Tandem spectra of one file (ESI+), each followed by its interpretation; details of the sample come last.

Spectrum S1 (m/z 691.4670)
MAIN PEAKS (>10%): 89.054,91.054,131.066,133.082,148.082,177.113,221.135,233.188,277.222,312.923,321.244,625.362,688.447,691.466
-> Best ion formula, uncertain: C36H67O12+. This scan alone may not settle the call. Some main peaks are unassigned, so the spectrum may be mixed. RT = 10.0 min

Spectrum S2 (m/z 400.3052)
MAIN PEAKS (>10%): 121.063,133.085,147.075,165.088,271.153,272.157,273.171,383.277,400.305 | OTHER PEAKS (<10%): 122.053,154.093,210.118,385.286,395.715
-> Composition C22H42NO5+; not identified further. This scan alone may not settle the call. RT = 10.0 min.
Peak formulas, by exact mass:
- m/z 271.153 C14H23O5+ (C8H19N lost)
- m/z 273.171 C14H25O5+ (C8H17N lost)
- m/z 383.277 C22H39O5+ (NH3 lost)
- m/z 400.305 C22H42NO5+ precursor

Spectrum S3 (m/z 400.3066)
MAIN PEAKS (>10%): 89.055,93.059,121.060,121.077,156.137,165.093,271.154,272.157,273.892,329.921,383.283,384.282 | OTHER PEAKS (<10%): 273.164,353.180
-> Composition C22H42NO5+; not identified further. This scan alone may not settle the call. RT = 10.0 min

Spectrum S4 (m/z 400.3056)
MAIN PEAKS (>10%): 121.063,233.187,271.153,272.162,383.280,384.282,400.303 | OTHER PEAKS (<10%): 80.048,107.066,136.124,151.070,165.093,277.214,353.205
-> [M+NH4]+ of C22H38O5; best candidate, uncertain: Triton X-45(n=4), CC(C)(C)CC(C)(C)c1ccc(OCCOCCOCCOCCO)cc1. Likely class: Benzene and substituted derivatives. This scan alone may not settle the call. RT = 10.0 min.
Peak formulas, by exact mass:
- m/z 271.153 C14H23O5+ (C8H19N lost)
- m/z 383.280 C22H39O5+ (NH3 lost)
- m/z 400.303 C22H42NO5+ precursor
Ranked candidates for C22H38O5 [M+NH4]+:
- Triton X-45(n=4), CC(C)(C)CC(C)(C)c1ccc(OCCOCCOCCOCCO)cc1: 0.52
- none of these: 0.48

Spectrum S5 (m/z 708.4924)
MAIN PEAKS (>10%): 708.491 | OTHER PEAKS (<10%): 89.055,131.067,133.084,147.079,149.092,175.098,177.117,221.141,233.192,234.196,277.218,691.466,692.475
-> Composition C36H70NO12+; not identified further. This scan alone may not settle the call. RT = 10.2 min

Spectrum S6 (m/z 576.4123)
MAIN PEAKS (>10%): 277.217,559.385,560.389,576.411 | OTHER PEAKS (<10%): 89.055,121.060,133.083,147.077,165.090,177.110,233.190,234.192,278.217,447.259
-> Likely Anapoe-X-114, CC(C)(C)CC(C)(C)c1ccc(OCCOCCOCCOCCOCCOCCOCCOCCO)cc1 (C30H54O9, [M+NH4]+). Likely class: Benzene and substituted derivatives. RT = 10.2 min.
Peak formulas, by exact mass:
- m/z 165.090 C10H13O2+
- m/z 277.217 C18H29O2+ (*CCOCCOc1ccc(C(C)(C)CC(C)(C)C)cc1)
- m/z 447.259 C22H39O9+ (*c1ccc(OCCOCCOCCOCCOCCOCCOCCOCCO)cc1)
- m/z 559.385 C30H55O9+ (NH3 lost)
- m/z 576.411 C30H58NO9+ precursor
Ranked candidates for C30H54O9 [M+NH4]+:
- Anapoe-X-114, CC(C)(C)CC(C)(C)c1ccc(OCCOCCOCCOCCOCCOCCOCCOCCO)cc1: 0.73
- CCCCCCCCc1ccc(OCCOCCOCCOCCOCCOCCOCCOCCO)cc1: 0.04
- none of these: 0.23

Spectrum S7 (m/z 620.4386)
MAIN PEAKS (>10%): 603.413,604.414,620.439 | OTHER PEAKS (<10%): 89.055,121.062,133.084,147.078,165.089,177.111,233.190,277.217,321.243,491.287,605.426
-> [M+NH4]+ of C32H58O10; best candidate, uncertain: Igepal CA, CC(C)(C)CC(C)(C)c1ccc(OCCOCCOCCOCCOCCOCCOCCOCCOCCO)cc1. Likely class: Benzene and substituted derivatives. RT = 10.3 min.
Peak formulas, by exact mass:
- m/z 165.089 C10H13O2+
- m/z 277.217 C18H29O2+
- m/z 491.287 C24H43O10+ (C8H19N lost)
- m/z 603.413 C32H59O10+ (NH3 lost)
- m/z 620.439 C32H62NO10+ precursor
Ranked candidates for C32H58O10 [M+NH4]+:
- Igepal CA, CC(C)(C)CC(C)(C)c1ccc(OCCOCCOCCOCCOCCOCCOCCOCCOCCO)cc1: 0.59
- CCCCCCCCc1ccc(OCCOCCOCCOCCOCCOCCOCCOCCOCCO)cc1: 0.13
- none of these: 0.28

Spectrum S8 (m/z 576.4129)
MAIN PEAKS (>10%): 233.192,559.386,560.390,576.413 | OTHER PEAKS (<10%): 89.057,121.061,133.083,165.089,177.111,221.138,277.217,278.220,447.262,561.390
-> Likely Anapoe-X-114, CC(C)(C)CC(C)(C)c1ccc(OCCOCCOCCOCCOCCOCCOCCOCCO)cc1 (C30H54O9, [M+NH4]+). Likely class: Benzene and substituted derivatives. RT = 10.3 min.
Peak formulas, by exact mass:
- m/z 165.089 C10H13O2+
- m/z 221.138 C10H21O5+ (*CCOCCOCCOCCOCCO)
- m/z 277.217 C18H29O2+ (*CCOCCOc1ccc(C(C)(C)CC(C)(C)C)cc1)
- m/z 559.386 C30H55O9+ (NH3 lost)
- m/z 576.413 C30H58NO9+ precursor
Ranked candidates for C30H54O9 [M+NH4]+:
- Anapoe-X-114, CC(C)(C)CC(C)(C)c1ccc(OCCOCCOCCOCCOCCOCCOCCOCCO)cc1: 0.74
- CCCCCCCCc1ccc(OCCOCCOCCOCCOCCOCCOCCOCCO)cc1: 0.04
- none of these: 0.22

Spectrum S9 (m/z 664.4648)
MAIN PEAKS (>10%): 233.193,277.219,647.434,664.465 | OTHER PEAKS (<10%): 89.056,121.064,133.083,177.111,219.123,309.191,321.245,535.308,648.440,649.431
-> [M+NH4]+ of C34H62O11; best candidate, uncertain: Oxtoxynol-10, CC(C)(C)CC(C)(C)c1ccc(OCCOCCOCCOCCOCCOCCOCCOCCOCCOCCO)cc1. RT = 10.3 min

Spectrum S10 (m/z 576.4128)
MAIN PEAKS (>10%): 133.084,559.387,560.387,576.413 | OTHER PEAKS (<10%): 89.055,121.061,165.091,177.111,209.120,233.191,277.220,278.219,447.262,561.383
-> Likely Anapoe-X-114, CC(C)(C)CC(C)(C)c1ccc(OCCOCCOCCOCCOCCOCCOCCOCCO)cc1 (C30H54O9, [M+NH4]+). Likely class: Benzene and substituted derivatives. RT = 10.3 min.
Peak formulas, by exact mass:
- m/z 165.091 C10H13O2+
- m/z 559.387 C30H55O9+ (NH3 lost)
- m/z 576.413 C30H58NO9+ precursor
Ranked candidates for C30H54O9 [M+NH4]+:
- Anapoe-X-114, CC(C)(C)CC(C)(C)c1ccc(OCCOCCOCCOCCOCCOCCOCCOCCO)cc1: 0.74
- CCCCCCCCc1ccc(OCCOCCOCCOCCOCCOCCOCCOCCO)cc1: 0.04
- none of these: 0.22

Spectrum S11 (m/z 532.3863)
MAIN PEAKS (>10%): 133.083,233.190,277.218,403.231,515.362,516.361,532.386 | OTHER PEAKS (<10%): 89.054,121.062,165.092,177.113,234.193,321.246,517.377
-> Composition C28H54NO8+; not identified further. RT = 10.3 min

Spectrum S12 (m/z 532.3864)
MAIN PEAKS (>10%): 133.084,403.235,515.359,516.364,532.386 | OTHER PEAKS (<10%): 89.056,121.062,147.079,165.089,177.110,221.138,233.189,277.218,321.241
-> Likely CC(C)(C)CC(C)(C)c1ccc(OCCOCCOCCOCCOCCOCCOCCO)cc1 (C28H50O8, [M+NH4]+). Likely class: Benzene and substituted derivatives. RT = 10.3 min.
Peak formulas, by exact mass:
- m/z 147.079 C10H11O+
- m/z 165.089 C10H13O2+
- m/z 277.218 C18H29O2+ (*CCOCCOc1ccc(C(C)(C)CC(C)(C)C)cc1)
- m/z 403.235 C20H35O8+ (*c1ccc(OCCOCCOCCOCCOCCOCCOCCO)cc1)
- m/z 515.359 C28H51O8+ (NH3 lost)
- m/z 532.386 C28H54NO8+ precursor
Ranked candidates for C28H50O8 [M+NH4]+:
- CC(C)(C)CC(C)(C)c1ccc(OCCOCCOCCOCCOCCOCCOCCO)cc1: 0.76
- CCCCCC(C)(C)c1ccc(OCCOCCOCCOCCOCCOCCOCCO)cc1: 0.04
- none of these: 0.20

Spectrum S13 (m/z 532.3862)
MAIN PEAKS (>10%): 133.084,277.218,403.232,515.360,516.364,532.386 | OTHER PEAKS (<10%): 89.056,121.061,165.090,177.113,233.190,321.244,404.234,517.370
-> Likely CC(C)(C)CC(C)(C)c1ccc(OCCOCCOCCOCCOCCOCCOCCO)cc1 (C28H50O8, [M+NH4]+). Likely class: Benzene and substituted derivatives. RT = 10.3 min.
Peak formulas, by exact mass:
- m/z 165.090 C10H13O2+
- m/z 277.218 C18H29O2+ (*CCOCCOc1ccc(C(C)(C)CC(C)(C)C)cc1)
- m/z 403.232 C20H35O8+ (*c1ccc(OCCOCCOCCOCCOCCOCCOCCO)cc1)
- m/z 515.360 C28H51O8+ (NH3 lost)
- m/z 532.386 C28H54NO8+ precursor
Ranked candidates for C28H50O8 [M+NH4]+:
- CC(C)(C)CC(C)(C)c1ccc(OCCOCCOCCOCCOCCOCCOCCO)cc1: 0.76
- CCCCCC(C)(C)c1ccc(OCCOCCOCCOCCOCCOCCOCCO)cc1: 0.04
- none of these: 0.20

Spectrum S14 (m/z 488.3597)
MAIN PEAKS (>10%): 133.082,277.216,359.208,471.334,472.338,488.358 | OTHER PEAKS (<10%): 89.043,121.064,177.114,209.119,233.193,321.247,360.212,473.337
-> Likely CC(C)(C)CC(C)(C)c1ccc(OCCOCCOCCOCCOCCOCCO)cc1 (C26H46O7, [M+NH4]+). Likely class: Benzene and substituted derivatives. RT = 10.3 min.
Peak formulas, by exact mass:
- m/z 359.208 C18H31O7+ (*c1ccc(OCCOCCOCCOCCOCCOCCO)cc1)
- m/z 471.334 C26H47O7+ (NH3 lost)
- m/z 488.358 C26H50NO7+ precursor
Ranked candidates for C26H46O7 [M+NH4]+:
- CC(C)(C)CC(C)(C)c1ccc(OCCOCCOCCOCCOCCOCCO)cc1: 0.74
- none of these: 0.26

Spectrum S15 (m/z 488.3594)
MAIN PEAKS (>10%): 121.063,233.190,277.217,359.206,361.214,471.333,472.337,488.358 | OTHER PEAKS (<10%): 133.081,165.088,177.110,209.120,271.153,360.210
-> Likely CC(C)(C)CC(C)(C)c1ccc(OCCOCCOCCOCCOCCOCCO)cc1 (C26H46O7, [M+NH4]+). Likely class: Benzene and substituted derivatives. RT = 10.4 min.
Peak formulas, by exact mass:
- m/z 271.153 C14H23O5+
- m/z 359.206 C18H31O7+ (*c1ccc(OCCOCCOCCOCCOCCOCCO)cc1)
- m/z 471.333 C26H47O7+ (NH3 lost)
- m/z 488.358 C26H50NO7+ precursor
Ranked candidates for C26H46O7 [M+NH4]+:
- CC(C)(C)CC(C)(C)c1ccc(OCCOCCOCCOCCOCCOCCO)cc1: 0.74
- none of these: 0.26

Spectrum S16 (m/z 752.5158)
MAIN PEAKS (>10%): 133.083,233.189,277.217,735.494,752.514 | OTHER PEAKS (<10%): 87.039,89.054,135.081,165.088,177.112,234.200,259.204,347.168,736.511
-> Best ion formula, uncertain: C38H74NO13+. RT = 10.4 min

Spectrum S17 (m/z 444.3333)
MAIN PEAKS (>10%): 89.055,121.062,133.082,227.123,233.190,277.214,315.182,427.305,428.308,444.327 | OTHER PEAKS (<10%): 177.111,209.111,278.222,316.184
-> Best ion formula, uncertain: C24H46NO6+. RT = 10.4 min.
Peak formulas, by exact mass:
- m/z 315.182 C16H27O6+ (C8H19N lost)
- m/z 427.305 C24H43O6+ (NH3 lost)
- m/z 444.327 C24H46NO6+ precursor
Ranked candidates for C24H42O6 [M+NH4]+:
- CCCCCCCCc1ccc(OCCOCCOCCOCCOCCO)cc1: 0.07
- CCCCCC(C)(C)c1ccc(OCCOCCOCCOCCOCCO)cc1: 0.07
- none of these: 0.86

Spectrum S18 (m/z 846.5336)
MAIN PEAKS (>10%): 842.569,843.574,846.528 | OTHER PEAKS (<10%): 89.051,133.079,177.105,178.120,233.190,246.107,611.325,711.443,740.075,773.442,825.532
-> Formula: undetermined. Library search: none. RT = 10.4 min

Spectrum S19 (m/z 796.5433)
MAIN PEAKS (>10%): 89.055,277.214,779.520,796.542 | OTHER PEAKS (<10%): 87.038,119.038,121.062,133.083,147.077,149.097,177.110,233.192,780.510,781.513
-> Best ion formula, uncertain: C40H78NO14+. This scan alone may not settle the call. RT = 10.4 min

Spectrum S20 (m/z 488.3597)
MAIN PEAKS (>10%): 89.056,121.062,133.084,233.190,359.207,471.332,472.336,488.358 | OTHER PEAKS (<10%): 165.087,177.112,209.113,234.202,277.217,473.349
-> Likely CC(C)(C)CC(C)(C)c1ccc(OCCOCCOCCOCCOCCOCCO)cc1 (C26H46O7, [M+NH4]+). Likely class: Benzene and substituted derivatives. RT = 10.4 min.
Peak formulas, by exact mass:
- m/z 359.207 C18H31O7+ (*c1ccc(OCCOCCOCCOCCOCCOCCO)cc1)
- m/z 471.332 C26H47O7+ (NH3 lost)
- m/z 488.358 C26H50NO7+ precursor
Ranked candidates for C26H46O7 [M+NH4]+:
- CC(C)(C)CC(C)(C)c1ccc(OCCOCCOCCOCCOCCOCCO)cc1: 0.76
- none of these: 0.24

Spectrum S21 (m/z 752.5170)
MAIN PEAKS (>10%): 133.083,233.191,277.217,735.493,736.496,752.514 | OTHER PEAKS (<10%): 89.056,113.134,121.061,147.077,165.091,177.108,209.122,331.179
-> Best ion formula, uncertain: C38H74NO13+. RT = 10.4 min.
Peak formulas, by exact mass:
- m/z 113.134 C8H17+
- m/z 165.091 C10H13O2+
- m/z 277.217 C18H29O2+
- m/z 735.493 C38H71O13+ (NH3 lost)
- m/z 752.514 C38H74NO13+ precursor

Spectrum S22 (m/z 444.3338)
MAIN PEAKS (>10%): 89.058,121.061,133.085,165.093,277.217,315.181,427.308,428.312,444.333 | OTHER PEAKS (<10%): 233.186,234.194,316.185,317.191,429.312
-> Composition C24H46NO6+; not identified further. This scan alone may not settle the call. RT = 10.4 min

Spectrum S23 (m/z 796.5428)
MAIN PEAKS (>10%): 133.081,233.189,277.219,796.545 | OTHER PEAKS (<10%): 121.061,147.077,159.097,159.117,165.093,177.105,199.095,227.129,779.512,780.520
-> Best ion formula, uncertain: C40H78NO14+. This scan alone may not settle the call. RT = 10.4 min

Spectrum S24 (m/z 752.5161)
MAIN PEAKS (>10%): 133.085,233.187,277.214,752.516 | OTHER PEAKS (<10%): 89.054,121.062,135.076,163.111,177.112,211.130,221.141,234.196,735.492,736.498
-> Best ion formula, uncertain: C38H74NO13+. RT = 10.4 min.
Peak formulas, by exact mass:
- m/z 163.111 C11H15O+
- m/z 277.214 C18H29O2+
- m/z 735.492 C38H71O13+ (NH3 lost)
- m/z 752.516 C38H74NO13+ precursor

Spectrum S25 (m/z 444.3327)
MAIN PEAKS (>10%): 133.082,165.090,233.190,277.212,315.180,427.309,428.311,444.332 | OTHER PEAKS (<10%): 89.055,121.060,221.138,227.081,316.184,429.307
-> Composition C24H46NO6+; not identified further. This scan alone may not settle the call. RT = 10.4 min

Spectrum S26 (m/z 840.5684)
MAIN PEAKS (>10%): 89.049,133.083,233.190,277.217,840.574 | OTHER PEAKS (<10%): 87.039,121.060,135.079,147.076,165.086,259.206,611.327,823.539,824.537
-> Composition C42H82NO15+; not identified further. This scan alone may not settle the call. RT = 10.4 min

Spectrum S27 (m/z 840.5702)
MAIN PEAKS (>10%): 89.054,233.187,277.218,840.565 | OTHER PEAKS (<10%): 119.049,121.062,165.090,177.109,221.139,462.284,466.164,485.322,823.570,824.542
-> Composition C42H82NO15+; not identified further. This scan alone may not settle the call. RT = 10.5 min.
Peak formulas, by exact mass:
- m/z 119.049 C8H7O+
- m/z 165.090 C10H13O2+
- m/z 221.139 C10H21O5+
- m/z 277.218 C18H29O2+
- m/z 462.284 C26H40NO6+
- m/z 824.542 C41H78NO15+ (CH4 lost)
- m/z 840.565 C42H82NO15+ precursor

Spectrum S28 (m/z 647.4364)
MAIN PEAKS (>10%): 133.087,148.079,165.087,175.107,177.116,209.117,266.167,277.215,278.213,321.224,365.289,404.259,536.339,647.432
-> Best ion formula, uncertain: C34H63O11+. This scan alone may not settle the call. RT = 10.5 min

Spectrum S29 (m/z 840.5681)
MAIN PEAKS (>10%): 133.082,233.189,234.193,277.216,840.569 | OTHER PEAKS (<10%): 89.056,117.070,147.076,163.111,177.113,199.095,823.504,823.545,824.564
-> Composition C42H82NO15+; not identified further. This scan alone may not settle the call. RT = 10.5 min

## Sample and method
Organism: Citrus sinensis
Instrument: maXis 4G
Study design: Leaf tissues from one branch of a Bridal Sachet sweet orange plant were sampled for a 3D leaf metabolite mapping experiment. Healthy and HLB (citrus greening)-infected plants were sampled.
Material: leaf
Extract: ethanol (100%)
Project: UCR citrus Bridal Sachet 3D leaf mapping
Tags: citrus, orange, HLB, greening, leaf
